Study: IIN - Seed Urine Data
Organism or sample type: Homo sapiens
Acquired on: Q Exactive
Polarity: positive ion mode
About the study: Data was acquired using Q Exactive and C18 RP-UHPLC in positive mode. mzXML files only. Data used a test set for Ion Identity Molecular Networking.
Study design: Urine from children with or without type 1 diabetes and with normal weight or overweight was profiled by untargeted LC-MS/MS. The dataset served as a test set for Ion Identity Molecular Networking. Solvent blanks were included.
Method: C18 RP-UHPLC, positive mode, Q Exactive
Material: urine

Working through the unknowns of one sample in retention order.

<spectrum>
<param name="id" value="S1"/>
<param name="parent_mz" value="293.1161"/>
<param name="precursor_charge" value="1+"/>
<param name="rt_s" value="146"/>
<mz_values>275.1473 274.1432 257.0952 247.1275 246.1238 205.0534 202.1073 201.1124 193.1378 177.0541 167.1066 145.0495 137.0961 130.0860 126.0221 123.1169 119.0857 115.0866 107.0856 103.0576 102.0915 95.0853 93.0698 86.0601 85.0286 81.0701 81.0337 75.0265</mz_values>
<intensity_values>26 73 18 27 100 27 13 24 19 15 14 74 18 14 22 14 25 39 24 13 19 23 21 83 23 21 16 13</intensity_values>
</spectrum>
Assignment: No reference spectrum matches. No formula scored well. Precursor loses 2 H2O to 257.0952. By mass alone: 145.0495 C6H9O4+, 137.0961 C9H13O+, 130.0860 C6H12NO2+, 123.1169 C9H15+, 119.0857 C9H11+, 115.0866 C5H11N2O+, 107.0856 C8H11+, 102.0915 C5H12NO+, 95.0853 C7H11+, 93.0698 C7H9+, 86.0601 C4H8NO+, 85.0286 C4H5O2+, 81.0701 C6H9+, 81.0337 C5H5O+.

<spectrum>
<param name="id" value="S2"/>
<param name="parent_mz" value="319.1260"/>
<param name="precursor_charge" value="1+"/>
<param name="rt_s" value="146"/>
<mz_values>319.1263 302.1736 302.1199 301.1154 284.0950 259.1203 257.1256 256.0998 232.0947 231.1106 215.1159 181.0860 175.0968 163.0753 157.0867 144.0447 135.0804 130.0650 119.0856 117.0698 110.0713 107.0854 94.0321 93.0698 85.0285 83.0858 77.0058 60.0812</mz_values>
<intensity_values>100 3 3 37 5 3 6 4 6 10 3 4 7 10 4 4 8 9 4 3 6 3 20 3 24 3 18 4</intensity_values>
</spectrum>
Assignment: Ion C14H20N2NaO5+, likely [M+Na]+ of C14H20N2O5; structure open.
Peak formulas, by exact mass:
  60.0812: C3H10N+
  83.0858: C6H11+
  85.0285: C4H5O2+
  93.0698: C7H9+
  107.0854: C8H11+
  117.0698: C9H9+
  119.0856: C9H11+
  130.0650: C9H8N+
  135.0804: C9H11O+
  144.0447: C9H6NO+
  157.0867: C8H13O3+
  163.0753: C10H11O2+
  175.0968: C8H15O4+
  181.0860: C10H13O3+
  215.1159: C11H16N2NaO+
  231.1106: C11H16N2NaO2+ loss of C3H4O3
  232.0947: C11H15NNaO3+ loss of C3H5NO2
  257.1256: C13H18N2NaO2+ loss of CH2O3
  301.1154: C14H18N2NaO4+ loss of H2O
  319.1263: C14H20N2NaO5+ precursor
Structure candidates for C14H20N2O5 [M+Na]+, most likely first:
  CC(=O)NC(CCCCn1c(C=O)ccc1CO)C(=O)O (in silico) 0.13
  CC=CC1CC(C(=O)O)N2C(=O)CC(O)C(NC(C)=O)C12 0.10
  something else 0.77

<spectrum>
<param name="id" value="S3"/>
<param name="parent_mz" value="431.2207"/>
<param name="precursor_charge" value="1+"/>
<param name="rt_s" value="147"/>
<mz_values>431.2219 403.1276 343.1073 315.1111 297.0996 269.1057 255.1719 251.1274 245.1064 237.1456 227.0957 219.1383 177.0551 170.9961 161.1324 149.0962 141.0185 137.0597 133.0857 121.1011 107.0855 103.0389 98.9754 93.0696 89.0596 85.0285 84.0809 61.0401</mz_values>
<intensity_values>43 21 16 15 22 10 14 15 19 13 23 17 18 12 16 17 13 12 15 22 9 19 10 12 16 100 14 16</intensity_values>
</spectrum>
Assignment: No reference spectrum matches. No formula scored well. By mass alone: 161.1324 C12H17+, 149.0962 C10H13O+, 141.0185 C6H5O4+, 133.0857 C6H13O3+, 121.1011 C9H13+, 107.0855 C8H11+, 103.0389 C4H7O3+, 93.0696 C7H9+, 89.0596 C4H9O2+, 85.0285 C4H5O2+, 84.0809 C5H10N+. Possible markers: 89.0596 (polyethylene glycol unit).

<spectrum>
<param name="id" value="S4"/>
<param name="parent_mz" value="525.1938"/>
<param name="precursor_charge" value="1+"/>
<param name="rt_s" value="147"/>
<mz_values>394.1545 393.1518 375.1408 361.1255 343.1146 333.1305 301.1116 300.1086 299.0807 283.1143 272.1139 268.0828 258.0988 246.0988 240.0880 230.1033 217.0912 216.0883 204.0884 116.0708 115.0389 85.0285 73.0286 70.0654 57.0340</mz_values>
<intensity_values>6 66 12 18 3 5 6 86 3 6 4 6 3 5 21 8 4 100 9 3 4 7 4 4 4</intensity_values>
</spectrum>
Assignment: [M+H]+ of C21H28N6O10; best candidate, uncertain: COC(=O)NC(C(=O)OC)C(O)Cc1c(C)nc2n(C)c3c(ncn3C3OC(CO)C(O)C3O)c(=O)n12.
Peak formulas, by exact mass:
  57.0340: C3H5O+
  70.0654: C4H8N+
  85.0285: C4H5O2+
  115.0389: C5H7O3+
  204.0884: C9H10N5O+
  216.0883: C10H10N5O+
  230.1033: C11H12N5O+
  240.0880: C12H10N5O+
  246.0988: C11H12N5O2+
  268.0828: C13H10N5O2+
  393.1518: C16H21N6O6+
Structure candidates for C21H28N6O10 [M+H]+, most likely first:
  COC(=O)NC(C(=O)OC)C(O)Cc1c(C)nc2n(C)c3c(ncn3C3OC(CO)C(O)C3O)c(=O)n12 0.59
  something else 0.41

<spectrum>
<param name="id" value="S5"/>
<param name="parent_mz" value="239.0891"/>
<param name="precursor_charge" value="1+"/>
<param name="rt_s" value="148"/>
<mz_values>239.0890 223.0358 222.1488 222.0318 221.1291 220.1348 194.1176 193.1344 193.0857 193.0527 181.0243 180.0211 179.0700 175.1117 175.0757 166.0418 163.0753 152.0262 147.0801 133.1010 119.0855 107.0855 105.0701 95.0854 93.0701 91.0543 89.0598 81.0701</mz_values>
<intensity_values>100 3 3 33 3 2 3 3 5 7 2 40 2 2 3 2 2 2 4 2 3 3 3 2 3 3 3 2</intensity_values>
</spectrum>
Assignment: Best ion formula, uncertain: C10H16NaO5+. A better scan would help confirm this.

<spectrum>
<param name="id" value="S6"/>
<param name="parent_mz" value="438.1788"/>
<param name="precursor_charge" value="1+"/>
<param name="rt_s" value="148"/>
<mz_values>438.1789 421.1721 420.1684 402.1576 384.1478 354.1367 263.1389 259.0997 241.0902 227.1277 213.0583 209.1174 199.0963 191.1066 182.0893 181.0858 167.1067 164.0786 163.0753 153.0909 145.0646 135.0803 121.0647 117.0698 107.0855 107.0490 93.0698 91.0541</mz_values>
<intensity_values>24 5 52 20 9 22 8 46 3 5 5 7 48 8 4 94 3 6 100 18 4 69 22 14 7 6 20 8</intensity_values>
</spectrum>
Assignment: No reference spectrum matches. Formula candidates: C18H32NO9S+ (95% of fragment height); C21H29ClN3O5+ (100% of fragment height); C20H29N3O6P+ (100% of fragment height). If C18H32NO9S+: main product ions: 420.1684 C18H30NO8S+, 402.1576 C18H28NO7S+, 384.1478 C18H26NO6S+, 354.1367 C17H24NO5S+, 259.0997 C12H19O4S+, 227.1277 C12H19O4+, 213.0583 C10H13O3S+, 209.1174 C12H17O3+, 199.0963 C10H15O4+, 191.1066 C12H15O2+, 181.0858 C10H13O3+, 163.0753 C10H11O2+, 153.0909 C9H13O2+, 145.0646 C10H9O+, 135.0803 C9H11O+, 121.0647 C8H9O+, 117.0698 C9H9+, 107.0855 C8H11+, 107.0490 C7H7O+, 93.0698 C7H9+, 91.0541 C7H7+. Precursor loses H2O to 420.1684, 2 H2O to 402.1576.

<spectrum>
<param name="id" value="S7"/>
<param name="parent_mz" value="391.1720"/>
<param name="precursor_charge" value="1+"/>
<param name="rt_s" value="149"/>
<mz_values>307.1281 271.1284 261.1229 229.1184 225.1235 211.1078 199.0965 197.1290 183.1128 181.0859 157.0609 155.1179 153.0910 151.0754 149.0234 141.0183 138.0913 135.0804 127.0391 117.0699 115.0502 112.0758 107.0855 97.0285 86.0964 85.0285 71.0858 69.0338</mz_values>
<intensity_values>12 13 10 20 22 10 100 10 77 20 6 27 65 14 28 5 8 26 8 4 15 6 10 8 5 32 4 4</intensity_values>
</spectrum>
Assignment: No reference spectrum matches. Formula candidates: C17H23N6O5+ (100% of fragment height); C16H27N2O9+ (100% of fragment height). Precursor loses C6H10O5 to 229.1184, C6H12O6 to 211.1078. By mass alone: 157.0609 C6H9N2O3+, 155.1179 C8H15N2O+, 141.0183 C6H5O4+, 138.0913 C8H12NO+, 135.0804 C9H11O+, 127.0391 C6H7O3+, 115.0502 C4H7N2O2+, 112.0758 C6H10NO+, 107.0855 C8H11+, 97.0285 C5H5O2+, 85.0285 C4H5O2+.

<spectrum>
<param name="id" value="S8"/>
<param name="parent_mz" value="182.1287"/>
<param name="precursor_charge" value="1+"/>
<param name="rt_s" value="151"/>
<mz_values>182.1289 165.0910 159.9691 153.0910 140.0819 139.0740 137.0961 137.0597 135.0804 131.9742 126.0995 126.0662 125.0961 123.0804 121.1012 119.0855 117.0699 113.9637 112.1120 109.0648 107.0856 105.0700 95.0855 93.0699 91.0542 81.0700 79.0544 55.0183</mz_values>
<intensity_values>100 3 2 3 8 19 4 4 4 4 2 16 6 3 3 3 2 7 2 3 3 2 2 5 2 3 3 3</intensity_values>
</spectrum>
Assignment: Ion C9H16N3O+, likely [M+H]+ of C9H15N3O; structure open.
Peak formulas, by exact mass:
  55.0183: C3H3O+
  79.0544: C6H7+
  81.0700: C6H9+
  91.0542: C7H7+ loss of C2H9N3O
  93.0699: C7H9+ loss of C2H7N3O
  95.0855: C7H11+ loss of C2H5N3O
  105.0700: C8H9+ loss of CH7N3O
  107.0856: C8H11+ loss of CH5N3O
  109.0648: C7H9O+ loss of C2H7N3
  112.1120: C7H14N+ loss of C2H2N2O
  123.0804: C8H11O+ loss of CH5N3
  125.0961: C8H13O+ loss of CH3N3
  126.0662: C5H8N3O+ loss of C4H8
  139.0740: C6H9N3O+•
  140.0819: C6H10N3O+ loss of C3H6
  182.1289: C9H16N3O+ precursor
